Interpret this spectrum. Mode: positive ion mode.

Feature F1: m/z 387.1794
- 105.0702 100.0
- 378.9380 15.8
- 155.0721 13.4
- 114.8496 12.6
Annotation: [M+H]+ of C22H26O6; best candidate, uncertain: Cc1ccc(C2OC3COC(c4ccc(C)cc4)OC3C(C(O)CO)O2)cc1. It comes off at 182 s. Collision energy 40.
Structure candidates for C22H26O6 [M+H]+, most likely first: 0.56 Cc1ccc(C2OC3COC(c4ccc(C)cc4)OC3C(C(O)CO)O2)cc1; 0.44 not listed
Fragment ions: m/z 105.0702 C8H9+

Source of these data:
Organism or sample type: Triticum aestivum
Instrument: Thermo Q Exactive HF-X Orbitrap
Sample metadata: strain: Zhengmai 7698; method: positive polarity, C18; extract: 80% methanol; material: grain; sample source: wheat grains; cultivar: ZM7698
Title: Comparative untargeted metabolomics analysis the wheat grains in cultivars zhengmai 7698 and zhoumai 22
